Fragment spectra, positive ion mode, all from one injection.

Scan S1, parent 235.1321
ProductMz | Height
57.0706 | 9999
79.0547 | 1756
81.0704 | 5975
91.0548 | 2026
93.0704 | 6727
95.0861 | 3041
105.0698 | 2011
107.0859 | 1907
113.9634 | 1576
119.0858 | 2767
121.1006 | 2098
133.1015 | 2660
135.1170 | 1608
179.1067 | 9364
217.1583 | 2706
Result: Tentative composition C14H19O3+. This scan alone may not settle the call. RT 486 s.
Assigned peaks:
57.0706: C4H9+ loss of C10H10O3
79.0547: C6H7+ loss of C8H12O3
81.0704: C6H9+ loss of C8H10O3
91.0548: C7H7+ loss of C7H12O3
93.0704: C7H9+ loss of C7H10O3
95.0861: C7H11+ loss of C7H8O3
105.0698: C8H9+ loss of C6H10O3
107.0859: C8H11+ loss of C6H8O3
119.0858: C9H11+ loss of C5H8O3
121.1006: C9H13+ loss of C5H6O3
133.1015: C10H13+ loss of C4H6O3
135.1170: C10H15+ loss of C4H4O3
179.1067: C11H15O2+ loss of C3H4O

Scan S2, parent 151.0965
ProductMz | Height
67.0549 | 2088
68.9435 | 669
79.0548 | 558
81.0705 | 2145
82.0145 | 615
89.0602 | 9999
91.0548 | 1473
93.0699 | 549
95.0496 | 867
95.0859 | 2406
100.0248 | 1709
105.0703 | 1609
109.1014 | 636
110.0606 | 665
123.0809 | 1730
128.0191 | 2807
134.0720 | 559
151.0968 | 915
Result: [M+H]+ of C6H14O4, probably Triethylene glycol, OCCOCCOCCO. RT 487 s.

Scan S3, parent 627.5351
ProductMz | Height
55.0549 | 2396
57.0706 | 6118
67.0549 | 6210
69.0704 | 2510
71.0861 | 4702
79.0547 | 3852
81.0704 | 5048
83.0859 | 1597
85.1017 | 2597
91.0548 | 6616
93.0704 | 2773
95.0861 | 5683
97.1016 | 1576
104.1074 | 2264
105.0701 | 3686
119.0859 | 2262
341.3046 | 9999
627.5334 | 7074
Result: Tentative composition C41H71O4+. RT 487 s.
Assigned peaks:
55.0549: C4H7+
57.0706: C4H9+
67.0549: C5H7+
69.0704: C5H9+
71.0861: C5H11+
79.0547: C6H7+
81.0704: C6H9+
83.0859: C6H11+
85.1017: C6H13+
91.0548: C7H7+
93.0704: C7H9+
95.0861: C7H11+
97.1016: C7H13+
105.0701: C8H9+
119.0859: C9H11+
341.3046: C21H41O3+
627.5334: C41H71O4+ precursor

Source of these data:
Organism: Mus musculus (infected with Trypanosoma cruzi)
Acquired on: Q Exactive
Latitude and longitude as deposited: 35.19 N, 97.44 W
Material: blood plasma
Health: acute Chagas disease
Treatment: benznidazole
Extract: methanol (100%)
Method: polar C18, positive mode, Q Exactive
Project: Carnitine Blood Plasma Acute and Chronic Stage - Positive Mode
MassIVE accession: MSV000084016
